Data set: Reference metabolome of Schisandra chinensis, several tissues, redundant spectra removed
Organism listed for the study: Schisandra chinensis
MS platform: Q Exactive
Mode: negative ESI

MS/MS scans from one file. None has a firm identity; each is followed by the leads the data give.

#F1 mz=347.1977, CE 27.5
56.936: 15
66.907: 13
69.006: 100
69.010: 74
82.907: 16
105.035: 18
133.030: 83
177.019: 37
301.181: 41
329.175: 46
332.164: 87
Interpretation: Ion formula probably C19H27N2O4-.

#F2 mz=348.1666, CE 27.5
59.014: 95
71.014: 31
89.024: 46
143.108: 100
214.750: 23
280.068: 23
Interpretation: Ion formula probably C15H26NO8-. (p = 0.87).
Ranked candidates for C15H27NO8 [M-H]-: CC(=O)CCCCC(=O)NCCOC1OC(CO)C(O)C(O)C1O: 9%; CCC=CC(O)C(COC1OC(CO)C(O)C(O)C1O)NC(C)=O: 4%; CC=CC(O)C(COC1OC(CO)C(O)C(O)C1O)NC(=O)CC: 3%; none of these: 84%
Assigned peaks: 59.014: C2H3O2-; 71.014: C3H3O2-; 89.024: C3H5O3-; 143.108: C8H15O2-

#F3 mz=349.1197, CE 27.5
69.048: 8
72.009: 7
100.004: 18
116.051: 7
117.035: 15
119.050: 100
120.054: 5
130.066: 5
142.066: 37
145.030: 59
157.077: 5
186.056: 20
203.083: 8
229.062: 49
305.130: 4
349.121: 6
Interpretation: Likely O=C(C=Cc1ccc(O)cc1)NC(Cc1c[nH]c2ccccc12)C(=O)O (C20H18N2O4, [M-H]-). Likely class: Carboxylic acids and derivatives. (p = 0.73).
Ranked candidates for C20H18N2O4 [M-H]-: O=C(C=Cc1ccc(O)cc1)NC(Cc1c[nH]c2ccccc12)C(=O)O: 73%; none of these: 27%
Assigned peaks: 72.009: C2H2NO2-; 100.004: C3H2NO3-; 116.051: C8H6N-; 117.035: C8H5O-; 119.050: C8H7O-; 130.066: C9H8N-; 142.066: C10H8N-; 145.030: C9H5O2-; 157.077: C10H9N2-; 186.056: C11H8NO2-; 203.083: C11H11N2O2-; 229.062: C12H9N2O3-; 305.130: C19H17N2O2- (loss of CO2); 349.121: C20H17N2O4- precursor

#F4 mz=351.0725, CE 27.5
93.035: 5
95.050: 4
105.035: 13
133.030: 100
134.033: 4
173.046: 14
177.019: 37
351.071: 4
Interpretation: [M-H]- of C16H16O9; a weak lead is Chlorogenoquinone (Not validated), O=C(C=CC1=CC(=O)C(=O)C=C1)OC1CC(O)(C(=O)O)CC(O)C1O or something close to it. (p = 0.61).
Ranked candidates for C16H16O9 [M-H]-: Chlorogenoquinone (Not validated), O=C(C=CC1=CC(=O)C(=O)C=C1)OC1CC(O)(C(=O)O)CC(O)C1O: 21%; none of these: 79%
Assigned peaks: 93.035: C6H5O-; 95.050: C6H7O-; 105.035: C7H5O-; 133.030: C8H5O2-; 173.046: C7H9O5-; 177.019: C9H5O4-; 351.071: C16H15O9- precursor

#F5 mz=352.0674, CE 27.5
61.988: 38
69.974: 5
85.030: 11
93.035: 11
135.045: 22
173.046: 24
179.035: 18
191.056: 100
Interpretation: Ion formula probably C15H14NO9-. (p = 0.58).
Assigned peaks: 85.030: C4H5O2-; 93.035: C6H5O-; 135.045: C8H7O2-; 173.046: C7H9O5-; 179.035: C9H7O4-

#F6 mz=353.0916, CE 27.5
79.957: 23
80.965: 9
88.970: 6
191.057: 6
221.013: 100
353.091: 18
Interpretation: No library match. Candidate ion formulas, none certain: C13H21O9S-, score 0.87. If C13H21O9S-: fragment formulas: 221.013 C7H9O6S-, 191.057 C7H11O6-, 88.970 C2HO2S-, 80.965 HO3S-.

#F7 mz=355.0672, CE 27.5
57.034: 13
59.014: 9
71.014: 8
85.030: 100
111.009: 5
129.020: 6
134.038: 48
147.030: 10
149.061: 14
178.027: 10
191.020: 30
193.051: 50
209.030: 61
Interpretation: [M-H]- of C15H16O10; probably Coumaroyl + C6H9O8, O=C(C=Cc1ccc(O)cc1)OC(C(=O)O)C(O)C(O)C(O)C(=O)O or a near isomer. (p = 0.77).
Ranked candidates for C15H16O10 [M-H]-: Coumaroyl + C6H9O8, O=C(C=Cc1ccc(O)cc1)OC(C(=O)O)C(O)C(O)C(O)C(=O)O: 14%; none of these: 86%
Assigned peaks: 57.034: C3H5O-; 59.014: C2H3O2-; 71.014: C3H3O2-; 85.030: C4H5O2-; 111.009: C5H3O3-; 129.020: C5H5O4-; 134.038: C8H6O2-•; 147.030: C5H7O5-; 149.061: C9H9O2-; 191.020: C6H7O7-; 193.051: C10H9O4-; 209.030: C6H9O8-

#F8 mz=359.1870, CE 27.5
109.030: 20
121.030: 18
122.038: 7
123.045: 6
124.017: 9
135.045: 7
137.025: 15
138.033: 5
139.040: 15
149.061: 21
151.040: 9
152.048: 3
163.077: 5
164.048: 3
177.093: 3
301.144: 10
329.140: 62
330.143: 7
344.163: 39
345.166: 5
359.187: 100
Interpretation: [M-H]- of C21H28O5; a weak lead is COc1ccc(CC(C)C(C)Cc2cc(O)c(OC)c(O)c2)cc1OC or something close to it. Likely class: Dibenzylbutane lignans. (p = 0.50).
Assigned peaks: 109.030: C6H5O2-; 121.030: C7H5O2-; 122.038: C7H6O2-•; 123.045: C7H7O2-; 124.017: C6H4O3-•; 135.045: C8H7O2-; 137.025: C7H5O3-; 139.040: C7H7O3-; 149.061: C9H9O2-; 151.040: C8H7O3-; 163.077: C10H11O2-; 177.093: C11H13O2-; 301.144: C18H21O4- (loss of C3H6O); 329.140: C19H21O5- (loss of C2H6); 344.163: C20H24O5-•; 359.187: C21H27O5- precursor

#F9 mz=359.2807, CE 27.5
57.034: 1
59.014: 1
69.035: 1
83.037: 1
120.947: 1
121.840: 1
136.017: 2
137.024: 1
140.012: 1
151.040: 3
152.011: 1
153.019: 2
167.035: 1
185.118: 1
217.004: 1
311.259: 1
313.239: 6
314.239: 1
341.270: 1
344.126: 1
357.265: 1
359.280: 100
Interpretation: Ion formula probably C20H39O5-.

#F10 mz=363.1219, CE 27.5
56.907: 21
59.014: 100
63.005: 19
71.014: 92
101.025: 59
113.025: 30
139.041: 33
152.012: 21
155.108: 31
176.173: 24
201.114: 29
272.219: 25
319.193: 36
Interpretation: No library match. Candidate ion formulas, none certain: C15H24O8P-, score 0.72. Top candidate: [M-H]- of C15H25O8P. If C15H24O8P-: fragment formulas: 201.114 C10H17O4-, 155.108 C9H15O2-, 139.041 C7H7O3-, 113.025 C5H5O3-, 101.025 C4H5O3-, 71.014 C3H3O2-, 59.014 C2H3O2-.

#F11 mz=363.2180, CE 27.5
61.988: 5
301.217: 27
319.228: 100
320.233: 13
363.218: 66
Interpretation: C21H31O5-; most likely C21H32O5 as [M-H]-. No structure assigned. (p = 0.84).
Ranked candidates for C21H32O5 [M-H]-: CC12C(CCC3C1CCC1(C)C3CCC1(C)O)CC(C(=O)O)C2C(=O)O: 20%; none of these: 80%
Assigned peaks: 301.217: C20H29O2- (loss of CH2O3); 319.228: C20H31O3- (loss of CO2); 363.218: C21H31O5- precursor

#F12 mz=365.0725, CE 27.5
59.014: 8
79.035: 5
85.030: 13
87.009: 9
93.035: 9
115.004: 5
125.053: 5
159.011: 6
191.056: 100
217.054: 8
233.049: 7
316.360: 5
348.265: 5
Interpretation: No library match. No formula scored well. Low-mass fragments fit 115.004 C4H3O4-, 93.035 C6H5O-, 87.009 C3H3O3-, 85.030 C4H5O2-, 59.014 C2H3O2-.

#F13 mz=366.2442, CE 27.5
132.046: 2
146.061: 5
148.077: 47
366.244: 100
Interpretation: Likely N-benzyl-3-(3,5-ditert-butyl-4-hydroxyphenyl)propanamide, CC(C)(C)c1cc(CCC(=O)NCc2ccccc2)cc(C(C)(C)C)c1O (C24H33NO2, [M-H]-). Likely class: Benzene and substituted derivatives. (p = 0.71).
Ranked candidates for C24H33NO2 [M-H]-: N-benzyl-3-(3,5-ditert-butyl-4-hydroxyphenyl)propanamide, CC(C)(C)c1cc(CCC(=O)NCc2ccccc2)cc(C(C)(C)C)c1O: 71%; none of these: 29%
Assigned peaks: 132.046: C8H6NO-; 146.061: C9H8NO-; 148.077: C9H10NO-; 366.244: C24H32NO2- precursor

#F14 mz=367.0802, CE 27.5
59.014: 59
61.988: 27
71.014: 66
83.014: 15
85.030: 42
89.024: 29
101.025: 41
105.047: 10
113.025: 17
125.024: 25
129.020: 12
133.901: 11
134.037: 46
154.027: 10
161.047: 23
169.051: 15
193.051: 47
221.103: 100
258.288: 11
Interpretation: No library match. No formula scored well. Low-mass fragments fit 129.020 C5H5O4-, 125.024 C6H5O3-, 113.025 C5H5O3-, 101.025 C4H5O3-, 89.024 C3H5O3-, 85.030 C4H5O2-, 83.014 C4H3O2-, 71.014 C3H3O2-, 59.014 C2H3O2-. Possible markers: 113.025 (hexuronic acid or hexose fragment), 89.024 (lactate).

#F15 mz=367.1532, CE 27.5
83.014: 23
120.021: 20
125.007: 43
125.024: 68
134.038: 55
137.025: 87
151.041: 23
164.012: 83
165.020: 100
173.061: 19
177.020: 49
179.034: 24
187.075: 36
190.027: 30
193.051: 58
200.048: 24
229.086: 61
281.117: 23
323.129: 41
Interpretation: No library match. No formula scored well. Low-mass fragments fit 125.024 C6H5O3-, 83.014 C4H3O2-.

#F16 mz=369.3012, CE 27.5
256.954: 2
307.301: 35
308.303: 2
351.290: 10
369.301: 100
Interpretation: [M-H]- of C22H42O4; probably Docosanedioate, O=C(O)CCCCCCCCCCCCCCCCCCCCC(=O)O or a near isomer. Likely class: Fatty Acyls. (p = 0.75).
Ranked candidates for C22H42O4 [M-H]-: Docosanedioate, O=C(O)CCCCCCCCCCCCCCCCCCCCC(=O)O: 75%; none of these: 25%
Assigned peaks: 307.301: C21H39O- (loss of CH2O3); 351.290: C22H39O3- (loss of H2O); 369.301: C22H41O4- precursor
